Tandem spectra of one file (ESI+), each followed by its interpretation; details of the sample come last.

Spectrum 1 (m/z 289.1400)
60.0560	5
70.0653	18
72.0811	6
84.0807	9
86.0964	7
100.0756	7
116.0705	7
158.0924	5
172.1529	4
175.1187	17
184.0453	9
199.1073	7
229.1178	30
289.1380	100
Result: Ion formula probably C12H21N2O6+. Estimated probability 0.83. Eluted at 0.3 min.

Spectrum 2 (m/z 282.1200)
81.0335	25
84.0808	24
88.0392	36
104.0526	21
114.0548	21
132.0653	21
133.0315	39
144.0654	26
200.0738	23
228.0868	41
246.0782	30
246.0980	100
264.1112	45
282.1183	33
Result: Peaks explained: 246.0980 C10H16NO6+, 228.0868 C10H14NO5+, 144.0654 C6H10NO3+, 88.0392 C3H6NO2+, 84.0808 C5H10N+, 81.0335 C5H5O+. Ion formula probably C10H20NO8+. Estimated probability 0.72. Eluted at 0.3 min.

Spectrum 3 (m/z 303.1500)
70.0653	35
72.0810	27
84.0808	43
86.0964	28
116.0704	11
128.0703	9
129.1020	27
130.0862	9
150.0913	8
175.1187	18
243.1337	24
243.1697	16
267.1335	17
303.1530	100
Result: Low-mass fragments fit 116.0704 C5H10NO2+, 86.0964 C5H12N+, 84.0808 C5H10N+, 72.0810 C4H10N+, 70.0653 C4H8N+. Eluted at 0.3 min.

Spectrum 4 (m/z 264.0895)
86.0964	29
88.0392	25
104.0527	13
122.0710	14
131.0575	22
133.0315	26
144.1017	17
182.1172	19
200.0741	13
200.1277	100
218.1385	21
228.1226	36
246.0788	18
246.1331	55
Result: Precursor loses H2O to 246.0788, CH2O2 + H2O to 200.0741. Ion formula probably C10H18NO5S+. Another ion of the same compound would help confirm this. Estimated probability 0.76. Eluted at 0.4 min.

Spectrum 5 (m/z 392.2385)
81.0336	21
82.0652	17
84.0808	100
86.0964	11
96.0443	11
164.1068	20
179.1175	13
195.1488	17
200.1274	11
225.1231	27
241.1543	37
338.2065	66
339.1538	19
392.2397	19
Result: Precursor loses 3 H2O to 338.2065. Low-mass fragments fit 164.1068 C10H14NO+, 86.0964 C5H12N+, 84.0808 C5H10N+, 82.0652 C5H8N+, 81.0336 C5H5O+. Candidate ion formulas, none certain: C17H34N3O7+, score 0.53. If right, neutral C17H33N3O7, [M+H]+. Eluted at 0.4 min.

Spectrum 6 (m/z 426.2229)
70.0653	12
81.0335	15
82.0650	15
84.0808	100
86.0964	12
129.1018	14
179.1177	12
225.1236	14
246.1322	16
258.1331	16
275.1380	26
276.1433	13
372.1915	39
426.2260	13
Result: Precursor loses 3 H2O to 372.1915. Low-mass fragments fit 86.0964 C5H12N+, 84.0808 C5H10N+, 82.0650 C5H8N+, 81.0335 C5H5O+, 70.0653 C4H8N+. Candidate ion formulas, none certain: C20H32N3O7+, score 0.34. Eluted at 0.5 min.

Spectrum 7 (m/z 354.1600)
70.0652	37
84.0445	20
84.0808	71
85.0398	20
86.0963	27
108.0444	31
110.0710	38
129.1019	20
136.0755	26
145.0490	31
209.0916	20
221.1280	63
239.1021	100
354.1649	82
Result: Low-mass fragments fit 110.0710 C5H8N3+, 108.0444 C6H6NO+, 86.0963 C5H12N+, 84.0808 C5H10N+, 70.0652 C4H8N+. Eluted at 0.5 min.

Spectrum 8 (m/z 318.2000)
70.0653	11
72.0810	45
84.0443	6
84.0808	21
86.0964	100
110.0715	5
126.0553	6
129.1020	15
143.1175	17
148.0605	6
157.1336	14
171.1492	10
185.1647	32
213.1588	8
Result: Ion formula probably C14H28N3O5+. This scan alone may not settle the call. Estimated probability 0.55. Eluted at 0.5 min.
Chance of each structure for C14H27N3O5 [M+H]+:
- Val-Ile-Ser, CCC(C)C(NC(=O)C(N)C(C)C)C(=O)NC(CO)C(=O)O (0.06)
- Val-Leu-Ser, CC(C)CC(NC(=O)C(N)C(C)C)C(=O)NC(CO)C(=O)O (0.03)
- Ile-Val-Ser, CCC(C)C(N)C(=O)NC(C(=O)NC(CO)C(=O)O)C(C)C (0.03)
- not listed (0.88)

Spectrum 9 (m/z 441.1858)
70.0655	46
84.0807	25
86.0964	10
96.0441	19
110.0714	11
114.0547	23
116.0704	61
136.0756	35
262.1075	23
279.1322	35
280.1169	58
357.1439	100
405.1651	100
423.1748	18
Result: Precursor loses H2O to 423.1748, 2 H2O to 405.1651, C6H10O5 to 279.1322. Ion C20H29N2O9+, likely [M+H]+ of C20H28N2O9; structure open. Estimated probability 0.79. Eluted at 0.6 min.
Chance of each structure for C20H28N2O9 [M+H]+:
- O=C(CNC(Cc1ccc(O)cc1)C(=O)N1CCCC1C(=O)O)C(O)C(O)C(O)CO (in silico) (0.09)
- O=C(O)C1CCCN1C(=O)C(Cc1ccc(O)cc1)NCC1(O)OC(CO)C(O)C1O (in silico) (0.05)
- not listed (0.86)

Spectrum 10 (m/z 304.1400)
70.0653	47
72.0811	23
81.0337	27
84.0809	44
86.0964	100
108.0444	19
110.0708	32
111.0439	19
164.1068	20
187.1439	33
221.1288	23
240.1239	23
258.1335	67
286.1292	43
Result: Precursor loses H2O to 286.1292, CH2O2 + H2O to 240.1239. Ion formula probably C14H18N5O3+. This scan alone may not settle the call. Estimated probability 0.80. Eluted at 0.6 min.

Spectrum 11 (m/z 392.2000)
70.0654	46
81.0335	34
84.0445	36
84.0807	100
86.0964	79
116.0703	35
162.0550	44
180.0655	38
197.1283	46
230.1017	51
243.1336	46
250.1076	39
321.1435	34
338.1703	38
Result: Low-mass fragments fit 116.0703 C5H10NO2+, 86.0964 C5H12N+, 84.0807 C5H10N+, 84.0445 C4H6NO+, 70.0654 C4H8N+. Eluted at 0.6 min.

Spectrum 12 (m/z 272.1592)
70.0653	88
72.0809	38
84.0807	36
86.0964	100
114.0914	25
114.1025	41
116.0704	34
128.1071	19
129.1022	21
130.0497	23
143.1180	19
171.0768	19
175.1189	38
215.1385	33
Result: Precursor loses C5H7NO3 to 143.1180. Peaks explained: 116.0704 C5H10NO2+, 114.1025 C5H12N3+, 86.0964 C5H12N+, 84.0807 C5H10N+, 72.0809 C4H10N+, 70.0653 C4H8N+. Ion formula probably C12H22N3O4+. Estimated probability 0.74. Eluted at 0.6 min.

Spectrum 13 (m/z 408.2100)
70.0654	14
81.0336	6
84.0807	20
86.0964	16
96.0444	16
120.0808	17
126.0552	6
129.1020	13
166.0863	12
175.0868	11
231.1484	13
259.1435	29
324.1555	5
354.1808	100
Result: Low-mass fragments fit 120.0808 C8H10N+, 96.0444 C5H6NO+, 86.0964 C5H12N+, 84.0807 C5H10N+, 70.0654 C4H8N+. Eluted at 0.6 min.

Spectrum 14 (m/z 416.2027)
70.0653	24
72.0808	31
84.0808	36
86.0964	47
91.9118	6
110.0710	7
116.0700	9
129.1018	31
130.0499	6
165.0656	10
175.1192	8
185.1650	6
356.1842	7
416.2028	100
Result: Low-mass fragments fit 116.0700 C5H10NO2+, 86.0964 C5H12N+, 84.0808 C5H10N+, 72.0808 C4H10N+, 70.0653 C4H8N+. Candidate ion formulas, none certain: C18H30N3O8+, score 0.13. Eluted at 0.7 min.

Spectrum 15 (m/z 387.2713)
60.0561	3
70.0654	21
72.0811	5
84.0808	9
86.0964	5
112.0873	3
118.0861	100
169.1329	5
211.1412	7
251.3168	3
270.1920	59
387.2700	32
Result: Fragments: 270.1920 C12H24N5O2+, 118.0861 C5H12NO2+, 70.0654 C4H8N+. Ion formula probably C17H35N6O4+. Estimated probability 0.64. Eluted at 0.8 min.

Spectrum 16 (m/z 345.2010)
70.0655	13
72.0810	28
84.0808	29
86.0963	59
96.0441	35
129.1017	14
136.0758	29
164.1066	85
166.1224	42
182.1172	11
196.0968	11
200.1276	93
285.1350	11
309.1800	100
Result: Precursor loses 2 H2O to 309.1800. Fragments: 309.1800 C16H25N2O4+, 200.1276 C10H18NO3+, 164.1066 C10H14NO+, 86.0963 C5H12N+. Ion formula probably C16H29N2O6+. Estimated probability 0.57. Eluted at 0.9 min.

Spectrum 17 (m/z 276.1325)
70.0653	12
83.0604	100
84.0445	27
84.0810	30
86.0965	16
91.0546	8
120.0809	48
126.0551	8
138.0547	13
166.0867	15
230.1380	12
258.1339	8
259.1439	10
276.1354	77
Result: Assigned ions: 120.0809 C8H10N+, 83.0604 C4H7N2+. Tentatively Gln-Phe, NC(=O)CCC(N)C(=O)NC(Cc1ccccc1)C(=O)O or a related isomer (C14H19N3O4, [M+H-H2O]+). Class: Carboxylic acids and derivatives. Estimated probability 0.52. Eluted at 0.9 min.
Chance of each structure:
- Gln-Phe, NC(=O)CCC(N)C(=O)NC(Cc1ccccc1)C(=O)O as [M+H-H2O]+ (0.52)
- N#CCCC(N)C(=O)NC(Cc1ccccc1)C(=O)O as [M+H]+ (in silico) (0.06)
- not listed (0.42)

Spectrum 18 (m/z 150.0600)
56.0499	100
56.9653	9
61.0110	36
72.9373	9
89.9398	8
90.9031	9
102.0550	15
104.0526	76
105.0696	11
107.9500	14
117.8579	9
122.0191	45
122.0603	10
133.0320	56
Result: Main product ions: 104.0526 C4H10NS+, 56.0499 C3H6N+. Ion C5H12NO2S+, likely [M+H]+ of C5H11NO2S; structure open. Class: Carboxylic acids and derivatives. Estimated probability 0.81. Eluted at 1.0 min.
Chance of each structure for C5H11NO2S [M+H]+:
- Methionine, CSCCC(N)C(=O)O (0.14)
- not listed (0.86)

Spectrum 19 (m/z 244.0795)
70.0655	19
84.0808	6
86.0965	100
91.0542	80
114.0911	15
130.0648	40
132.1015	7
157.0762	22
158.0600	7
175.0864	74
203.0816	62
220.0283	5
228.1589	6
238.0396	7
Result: Low-mass fragments fit 130.0648 C9H8N+, 91.0542 C7H7+, 86.0965 C5H12N+, 84.0808 C5H10N+, 70.0655 C4H8N+. Eluted at 1.9 min.

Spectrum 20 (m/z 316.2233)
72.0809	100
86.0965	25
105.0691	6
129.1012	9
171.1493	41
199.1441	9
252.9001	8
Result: Likely CC(C)C(N)C(=O)NC(C(=O)NC(C(=O)O)C(C)C)C(C)C or a close isomer (C15H29N3O4, [M+H]+). Class: Polypeptides. Estimated probability 0.75. Eluted at 1.9 min.
Chance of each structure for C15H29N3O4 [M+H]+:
- CC(C)C(N)C(=O)NC(C(=O)NC(C(=O)O)C(C)C)C(C)C (0.75)
- not listed (0.25)

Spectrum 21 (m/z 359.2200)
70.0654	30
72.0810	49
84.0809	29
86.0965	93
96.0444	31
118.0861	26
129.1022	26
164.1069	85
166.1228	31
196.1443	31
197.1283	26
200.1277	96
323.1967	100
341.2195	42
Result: Low-mass fragments fit 166.1228 C10H16NO+, 164.1069 C10H14NO+, 96.0444 C5H6NO+, 86.0965 C5H12N+, 72.0810 C4H10N+. Eluted at 2.1 min.

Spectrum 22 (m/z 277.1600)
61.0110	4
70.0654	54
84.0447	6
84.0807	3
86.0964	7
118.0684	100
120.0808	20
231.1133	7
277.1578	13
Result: Low-mass fragments fit 86.0964 C5H12N+, 84.0447 C4H6NO+, 70.0654 C4H8N+. Eluted at 2.1 min.

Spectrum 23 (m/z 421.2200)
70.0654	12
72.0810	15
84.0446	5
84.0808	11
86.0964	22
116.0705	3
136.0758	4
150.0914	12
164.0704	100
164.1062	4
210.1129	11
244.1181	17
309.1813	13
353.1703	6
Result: Low-mass fragments fit 150.0914 C9H12NO+, 86.0964 C5H12N+, 84.0808 C5H10N+, 72.0810 C4H10N+, 70.0654 C4H8N+. Eluted at 2.2 min.

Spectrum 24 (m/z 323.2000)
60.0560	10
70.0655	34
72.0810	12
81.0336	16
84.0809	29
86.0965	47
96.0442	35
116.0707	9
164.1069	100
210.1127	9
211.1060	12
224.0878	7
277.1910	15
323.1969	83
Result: Low-mass fragments fit 86.0965 C5H12N+, 84.0809 C5H10N+, 81.0336 C5H5O+, 72.0810 C4H10N+, 70.0655 C4H8N+. Eluted at 2.2 min.

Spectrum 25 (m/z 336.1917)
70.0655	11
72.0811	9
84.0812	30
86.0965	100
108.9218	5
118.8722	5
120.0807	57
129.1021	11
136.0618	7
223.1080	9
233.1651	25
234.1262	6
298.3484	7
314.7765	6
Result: Main product ions: 120.0807 C8H10N+, 86.0965 C5H12N+, 84.0812 C5H10N+. Tentatively Phe-Leu-Gly, CC(C)CC(NC(=O)C(N)Cc1ccccc1)C(=O)NCC(=O)O or a related isomer (C17H25N3O4, [M+H]+). Estimated probability 0.52. Eluted at 2.2 min.

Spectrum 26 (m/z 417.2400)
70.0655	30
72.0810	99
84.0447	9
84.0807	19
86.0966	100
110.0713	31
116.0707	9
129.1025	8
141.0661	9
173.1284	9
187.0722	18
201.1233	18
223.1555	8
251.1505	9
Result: Low-mass fragments fit 86.0966 C5H12N+, 84.0807 C5H10N+, 84.0447 C4H6NO+, 72.0810 C4H10N+, 70.0655 C4H8N+. Eluted at 2.3 min.

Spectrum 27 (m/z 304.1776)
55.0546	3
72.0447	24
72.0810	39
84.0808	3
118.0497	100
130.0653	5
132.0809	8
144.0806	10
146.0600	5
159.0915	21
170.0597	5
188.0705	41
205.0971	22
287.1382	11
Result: Low-mass fragments fit 159.0915 C10H11N2+, 144.0806 C10H10N+, 132.0809 C9H10N+, 72.0810 C4H10N+, 72.0447 C3H6NO+. Eluted at 2.3 min.

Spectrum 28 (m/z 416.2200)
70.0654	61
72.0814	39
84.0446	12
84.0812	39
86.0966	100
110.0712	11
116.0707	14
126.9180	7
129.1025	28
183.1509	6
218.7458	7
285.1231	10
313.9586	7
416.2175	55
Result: Low-mass fragments fit 129.1025 C6H13N2O+, 86.0966 C5H12N+, 84.0812 C5H10N+, 72.0814 C4H10N+, 70.0654 C4H8N+. Candidate ion formulas, none certain: C19H34N3O5S+, score 0.25. Eluted at 2.4 min.

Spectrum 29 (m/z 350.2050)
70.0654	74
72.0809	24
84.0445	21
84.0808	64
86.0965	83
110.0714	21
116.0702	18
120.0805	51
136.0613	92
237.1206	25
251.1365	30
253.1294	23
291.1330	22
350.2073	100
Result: Precursor loses C3H9N to 291.1330. Ion C18H28N3O4+, likely [M+H]+ of C18H27N3O4; structure open. This scan alone may not settle the call. Estimated probability 0.80. Eluted at 2.4 min.
Chance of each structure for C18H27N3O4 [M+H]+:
- Phe-Ile-Ala, CCC(C)C(NC(=O)C(N)Cc1ccccc1)C(=O)NC(C)C(=O)O (0.05)
- Leu-Phe-Ala, CC(C)CC(N)C(=O)NC(Cc1ccccc1)C(=O)NC(C)C(=O)O (0.04)
- Ile-Phe-Ala, CCC(C)C(N)C(=O)NC(Cc1ccccc1)C(=O)NC(C)C(=O)O (0.03)
- not listed (0.88)

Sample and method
Sample origin: Mus musculus
Mass spectrometer: Q Exactive
Preparation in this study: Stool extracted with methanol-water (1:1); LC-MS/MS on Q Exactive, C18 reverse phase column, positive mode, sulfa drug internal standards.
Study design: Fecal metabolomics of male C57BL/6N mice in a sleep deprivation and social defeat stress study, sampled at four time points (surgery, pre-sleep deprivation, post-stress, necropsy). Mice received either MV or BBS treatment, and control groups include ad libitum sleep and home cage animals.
Time: necropsy
Sleep: ad libitum
Extract: methanol-water (1:1)
Treatment: MV
Material: stool
Method: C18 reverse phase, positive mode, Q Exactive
Strain: C57BL/6N
Latitude and longitude as deposited: 42.06 N, 87.67 W
Data set: ONR Primary - Stool
MassIVE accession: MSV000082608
